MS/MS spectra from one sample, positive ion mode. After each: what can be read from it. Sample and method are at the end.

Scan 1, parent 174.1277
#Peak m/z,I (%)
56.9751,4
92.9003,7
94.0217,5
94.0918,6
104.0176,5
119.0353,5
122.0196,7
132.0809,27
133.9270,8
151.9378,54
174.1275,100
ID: Best ion formula, uncertain: C12H16N+. Eluted at 5.0 min.

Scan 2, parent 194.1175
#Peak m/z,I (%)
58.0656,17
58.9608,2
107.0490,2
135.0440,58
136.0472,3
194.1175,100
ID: Tentatively (4-carboxyphenyl)methyl-trimethylazanium, C[N+](C)(C)Cc1ccc(C(=O)O)cc1 (C11H16NO2, [M]+). Eluted at 5.1 min.
Ranked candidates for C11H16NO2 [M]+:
(4-carboxyphenyl)methyl-trimethylazanium, C[N+](C)(C)Cc1ccc(C(=O)O)cc1: 0.58
(3-carboxyphenyl)methyl-trimethylazanium, C[N+](C)(C)Cc1cccc(C(=O)O)c1: 0.06
other: 0.36
Fragment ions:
m/z 194.1175 C11H16NO2+ (precursor)
m/z 135.0440 C8H7O2+
m/z 58.0656 C3H8N+

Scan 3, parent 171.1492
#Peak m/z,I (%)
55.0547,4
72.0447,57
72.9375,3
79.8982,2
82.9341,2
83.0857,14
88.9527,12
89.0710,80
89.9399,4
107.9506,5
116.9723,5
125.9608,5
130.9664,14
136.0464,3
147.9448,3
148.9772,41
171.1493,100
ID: Tentatively 3-Cyclohexyl-1,1-dimethylurea, CN(C)C(=O)NC1CCCCC1 (C9H18N2O, [M+H]+). Eluted at 5.1 min.
Ranked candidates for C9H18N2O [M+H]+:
3-Cyclohexyl-1,1-dimethylurea, CN(C)C(=O)NC1CCCCC1: 0.58
other: 0.42
Fragment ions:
m/z 171.1493 C9H19N2O+ (precursor)
m/z 89.0710 C3H9N2O+
m/z 83.0857 C6H11+
m/z 72.0447 C3H6NO+
m/z 55.0547 C4H7+

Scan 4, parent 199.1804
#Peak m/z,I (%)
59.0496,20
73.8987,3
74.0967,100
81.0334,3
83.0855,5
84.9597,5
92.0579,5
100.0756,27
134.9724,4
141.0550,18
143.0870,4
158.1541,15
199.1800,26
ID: Ion C11H23N2O+, likely [M+H]+ of C11H22N2O; structure open. Likely class: Organic carbonic acids and derivatives. Eluted at 5.1 min.
Ranked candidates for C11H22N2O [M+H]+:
3-cyclohexyl-1,1-diethylurea, CCN(CC)C(=O)NC1CCCCC1: 0.51
other: 0.49
Fragment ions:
m/z 199.1800 C11H23N2O+ (precursor)
m/z 158.1541 C9H20NO+
m/z 100.0756 C5H10NO+
m/z 83.0855 C6H11+
m/z 74.0967 C4H12N+
m/z 59.0496 C3H7O+

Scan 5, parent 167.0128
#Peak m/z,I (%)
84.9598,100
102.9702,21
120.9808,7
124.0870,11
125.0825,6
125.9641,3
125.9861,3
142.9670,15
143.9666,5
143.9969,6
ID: Likely calcium adduct ion: CaC5H7N2O2+. Eluted at 5.1 min.

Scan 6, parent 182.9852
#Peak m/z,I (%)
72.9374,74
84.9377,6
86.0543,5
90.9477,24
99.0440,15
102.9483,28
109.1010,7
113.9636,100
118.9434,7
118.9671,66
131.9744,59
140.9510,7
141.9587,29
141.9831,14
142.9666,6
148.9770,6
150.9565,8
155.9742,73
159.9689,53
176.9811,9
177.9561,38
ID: Reads as inorganic or metal-containing ion. Eluted at 5.2 min.

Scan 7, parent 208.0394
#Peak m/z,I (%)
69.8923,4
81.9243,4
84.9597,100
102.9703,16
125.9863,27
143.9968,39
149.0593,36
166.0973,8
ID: Reads as inorganic or metal-containing ion. Eluted at 5.2 min.

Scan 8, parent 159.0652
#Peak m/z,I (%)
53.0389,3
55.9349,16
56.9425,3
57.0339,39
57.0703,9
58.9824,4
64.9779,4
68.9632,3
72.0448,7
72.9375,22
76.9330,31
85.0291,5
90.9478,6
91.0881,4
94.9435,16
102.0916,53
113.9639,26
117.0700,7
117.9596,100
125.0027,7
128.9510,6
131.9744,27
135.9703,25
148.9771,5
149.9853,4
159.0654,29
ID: Best ion formula, uncertain: C7H11O4+. This scan alone may not settle the call. Eluted at 5.2 min.

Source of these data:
Acquired on: Q Exactive
Study design: Untargeted LC-MS/MS of saliva from adults with a range of depressive symptoms, lean to obese, to link the oral microbiome and metabolome with obesity, depressive symptoms and inflammation. Saliva was collected at five times across one day. Water blanks and standard mixes were run alongside.
Run type: blank
Dataset: SEED - Saliva Dataset
